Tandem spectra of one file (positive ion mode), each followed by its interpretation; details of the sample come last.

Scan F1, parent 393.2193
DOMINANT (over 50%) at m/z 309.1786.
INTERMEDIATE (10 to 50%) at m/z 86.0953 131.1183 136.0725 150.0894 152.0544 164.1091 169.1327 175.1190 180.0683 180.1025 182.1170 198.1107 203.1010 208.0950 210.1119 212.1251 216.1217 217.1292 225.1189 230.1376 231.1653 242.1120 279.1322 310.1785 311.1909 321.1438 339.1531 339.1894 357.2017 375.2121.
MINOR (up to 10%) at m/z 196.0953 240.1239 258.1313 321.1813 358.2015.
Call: Low-mass fragments fit 169.1327 C9H17N2O+, 86.0953 C5H12N+. No confident formula. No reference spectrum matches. Eluted at 122 s.

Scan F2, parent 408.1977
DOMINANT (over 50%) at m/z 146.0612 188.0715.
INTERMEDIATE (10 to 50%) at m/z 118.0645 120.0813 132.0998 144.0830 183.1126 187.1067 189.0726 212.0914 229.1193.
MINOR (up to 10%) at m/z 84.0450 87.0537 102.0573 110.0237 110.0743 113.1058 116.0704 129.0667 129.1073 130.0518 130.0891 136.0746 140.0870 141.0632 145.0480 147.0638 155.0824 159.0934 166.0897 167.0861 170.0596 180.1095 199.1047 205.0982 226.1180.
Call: Low-mass fragments fit 118.0645 C8H8N+, 116.0704 C5H10NO2+, 110.0237 C5H4NO2+. No confident formula. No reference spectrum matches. Eluted at 137 s.

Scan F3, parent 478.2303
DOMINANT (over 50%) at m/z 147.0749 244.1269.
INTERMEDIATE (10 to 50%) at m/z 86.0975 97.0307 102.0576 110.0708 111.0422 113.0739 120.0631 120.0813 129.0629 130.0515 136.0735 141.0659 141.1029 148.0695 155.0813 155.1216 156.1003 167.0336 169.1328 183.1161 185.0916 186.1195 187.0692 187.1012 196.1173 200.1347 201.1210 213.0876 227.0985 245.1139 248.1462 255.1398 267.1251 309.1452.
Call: Low-mass fragments fit 169.1328 C9H17N2O+, 147.0749 C5H11N2O3+, 110.0708 C5H8N3+. No confident formula. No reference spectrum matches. Eluted at 137 s.

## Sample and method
Species: Mus musculus
Mass spectrometer: maXis
Study design: Antibiotic-treated mice were gavaged with individual bile acids (glycocholic, taurocholic, tyrosocholic, or a phenylalanocholic/leucocholic/tyrosocholic mix) or vehicle. Tissues and blood from many body sites were profiled by LC-MS to map bile acid distribution.
Method: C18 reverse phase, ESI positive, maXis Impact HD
Health: healthy
Background: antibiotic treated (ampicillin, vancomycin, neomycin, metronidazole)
Treatment: gavage of Glycocholic acid
Material: duodenum
Extract: methanol-water (7:3)
Project: Antibiotic Mice All Tissue
